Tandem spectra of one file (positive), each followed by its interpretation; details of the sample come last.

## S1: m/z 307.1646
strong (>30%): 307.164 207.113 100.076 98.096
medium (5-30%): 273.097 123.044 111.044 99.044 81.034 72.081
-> Tentative formulas, best first: C16H23N2O4+, score 0.63. If right, neutral C16H22N2O4, [M+H]+. Under C16H23N2O4+: peaks explained: 207.113 C11H15N2O2+, 123.044 C7H7O2+, 111.044 C6H7O2+, 100.076 C5H10NO+, 99.044 C5H7O2+, 98.096 C6H12N+, 81.034 C5H5O+, 72.081 C4H10N+. Observed at 0.7 min.

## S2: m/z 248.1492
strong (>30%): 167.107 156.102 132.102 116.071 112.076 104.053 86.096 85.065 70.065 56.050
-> Ion formula probably C11H22NO5+. Observed at 0.7 min.
Peak formulas, by exact mass: 56.050 = C3H6N+ | 70.065 = C4H8N+ | 85.065 = C5H9O+ | 86.096 = C5H12N+ | 112.076 = C6H10NO+ | 116.071 = C5H10NO2+ | 132.102 = C6H14NO2+ | 156.102 = C8H14NO2+ (loss of C3H8O3) | 167.107 = C10H15O2+ (loss of CH7NO3)

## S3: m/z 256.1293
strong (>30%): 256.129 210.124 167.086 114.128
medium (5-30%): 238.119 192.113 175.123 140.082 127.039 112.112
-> Likely formula C11H17N3O4 ([M+H]+, ion C11H18N3O4+). Observed at 0.8 min.
Peak formulas, by exact mass: 112.112 = C7H14N+ | 114.128 = C7H16N+ | 127.039 = C6H7O3+ | 140.082 = C6H10N3O+ | 192.113 = C10H14N3O+ (loss of CH2O2 + H2O) | 210.124 = C10H16N3O2+ (loss of CH2O2) | 238.119 = C11H16N3O3+ (loss of H2O) | 256.129 = precursor

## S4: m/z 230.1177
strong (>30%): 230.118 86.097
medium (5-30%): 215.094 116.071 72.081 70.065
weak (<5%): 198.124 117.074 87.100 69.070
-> Likely formula C14H15NO2 ([M+H]+, ion C14H16NO2+). Observed at 0.8 min.
Peak formulas, by exact mass: 69.070 = C5H9+ | 70.065 = C4H8N+ | 72.081 = C4H10N+ | 116.071 = C5H10NO2+ | 215.094 = C13H13NO2+• | 230.118 = precursor
Candidates for C14H15NO2 [M+H]+, with the chance of each: 5-methoxy-2,3,4,10-tetrahydro-1H-acridin-9-one, COc1cccc2c(=O)c3c([nH]c12)CCCC3 (0.11) | 6-methoxy-2,4-dimethyl-2,3-dihydrofuro[3,2-c]quinoline, COc1cccc2c3c(c(C)nc12)CC(C)O3 (0.06) | other (0.83)

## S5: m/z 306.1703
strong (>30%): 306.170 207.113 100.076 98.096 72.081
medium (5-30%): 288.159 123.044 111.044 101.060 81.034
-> Ion formula probably C17H24NO4+. Observed at 0.8 min.
Peak formulas, by exact mass: 72.081 = C4H10N+ | 81.034 = C5H5O+ | 98.096 = C6H12N+ | 100.076 = C5H10NO+ | 101.060 = C5H9O2+ | 111.044 = C6H7O2+ | 123.044 = C7H7O2+ | 288.159 = C17H22NO3+ (loss of H2O) | 306.170 = precursor

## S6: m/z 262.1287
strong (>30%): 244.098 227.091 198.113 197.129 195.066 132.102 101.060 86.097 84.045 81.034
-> Likely formula C11H19NO6 ([M+H]+, ion C11H20NO6+). Observed at 0.9 min.
Peak formulas, by exact mass: 81.034 = C5H5O+ | 84.045 = C4H6NO+ | 86.097 = C5H12N+ | 101.060 = C5H9O2+ | 132.102 = C6H14NO2+ | 195.066 = C10H11O4+ (loss of CH9NO2) | 198.113 = C10H16NO3+ (loss of CH2O2 + H2O) | 227.091 = C11H15O5+ (loss of H2O + NH3)

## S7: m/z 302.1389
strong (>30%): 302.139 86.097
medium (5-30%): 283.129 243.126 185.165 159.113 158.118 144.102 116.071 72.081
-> Ion formula probably C17H20NO4+. This scan alone may not settle the call. Observed at 0.9 min.
Peak formulas, by exact mass: 72.081 = C4H10N+ | 86.097 = C5H12N+ | 116.071 = C5H10NO2+ | 144.102 = C7H14NO2+ | 243.126 = C15H17NO2+• | 302.139 = precursor
Candidates for C17H19NO4 [M+H]+, with the chance of each: Fenoxycarb, CCOC(=O)NCCOc1ccc(Oc2ccccc2)cc1 (0.21) | other (0.79)

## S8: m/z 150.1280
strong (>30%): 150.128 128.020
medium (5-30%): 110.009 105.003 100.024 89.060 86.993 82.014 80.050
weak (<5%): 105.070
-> Ion formula probably C10H16N+. This spectrum alone may not be enough to confirm it. Observed at 0.9 min.

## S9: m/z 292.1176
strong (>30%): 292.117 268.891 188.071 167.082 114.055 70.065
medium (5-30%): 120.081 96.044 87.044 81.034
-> Small ions: 167.082 C8H11N2O2+, 120.081 C8H10N+, 114.055 C5H8NO2+, 96.044 C5H6NO+, 87.044 C4H7O2+, 81.034 C5H5O+, 70.065 C4H8N+. Observed at 0.9 min.

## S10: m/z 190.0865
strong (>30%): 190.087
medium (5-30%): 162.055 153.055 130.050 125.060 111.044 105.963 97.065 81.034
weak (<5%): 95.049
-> Ion formula probably C11H12NO2+. Observed at 0.9 min.
Peak formulas, by exact mass: 81.034 = C5H5O+ | 95.049 = C6H7O+ (loss of C5H5NO) | 97.065 = C6H9O+ (loss of C5H3NO) | 111.044 = C6H7O2+ (loss of C5H5N) | 125.060 = C7H9O2+ (loss of C4H3N) | 162.055 = C9H8NO2+ (loss of C2H4) | 190.087 = precursor

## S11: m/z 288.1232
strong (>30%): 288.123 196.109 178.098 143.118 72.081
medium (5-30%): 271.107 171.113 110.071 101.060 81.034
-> Ion formula probably C16H18NO4+. This spectrum alone may not be enough to confirm it. Observed at 1.0 min.

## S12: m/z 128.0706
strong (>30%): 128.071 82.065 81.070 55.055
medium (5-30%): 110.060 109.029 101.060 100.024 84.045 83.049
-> Composition C6H10NO2+; not identified further. Observed at 1.0 min.
Peak formulas, by exact mass: 55.055 = C4H7+ (loss of C2H3NO2) | 82.065 = C5H8N+ (loss of CH2O2) | 83.049 = C5H7O+ (loss of CH3NO) | 84.045 = C4H6NO+ (loss of C2H4O) | 101.060 = C5H9O2+ (loss of HCN) | 110.060 = C6H8NO+ (loss of H2O) | 128.071 = precursor

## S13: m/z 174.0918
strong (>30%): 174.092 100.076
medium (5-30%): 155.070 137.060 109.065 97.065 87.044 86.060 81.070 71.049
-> Tentative formulas, best first: C11H12NO+, score 0.30. Small ions: 81.070 C6H9+. Observed at 1.0 min.

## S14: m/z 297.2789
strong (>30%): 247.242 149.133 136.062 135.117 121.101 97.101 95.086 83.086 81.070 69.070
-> Small ions: 97.101 C7H13+, 95.086 C7H11+, 83.086 C6H11+, 81.070 C6H9+, 69.070 C5H9+. Observed at 1.0 min.

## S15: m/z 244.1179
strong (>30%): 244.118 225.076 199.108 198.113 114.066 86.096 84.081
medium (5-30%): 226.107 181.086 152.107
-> Likely formula C11H17NO5 ([M+H]+, ion C11H18NO5+). Observed at 1.1 min.
Peak formulas, by exact mass: 84.081 = C5H10N+ | 86.096 = C5H12N+ | 152.107 = C9H14NO+ (loss of C2H4O4) | 181.086 = C10H13O3+ (loss of CH5NO2) | 198.113 = C10H16NO3+ (loss of CH2O2) | 226.107 = C11H16NO4+ (loss of H2O) | 244.118 = precursor
Candidates for C11H17NO5 [M+H]+, with the chance of each: CC(C)C(NC(=O)CC=CCC(=O)O)C(=O)O (in silico) (0.14) | other (0.86)

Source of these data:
Organism or sample type: Homo sapiens
Acquired on: Q Exactive
Study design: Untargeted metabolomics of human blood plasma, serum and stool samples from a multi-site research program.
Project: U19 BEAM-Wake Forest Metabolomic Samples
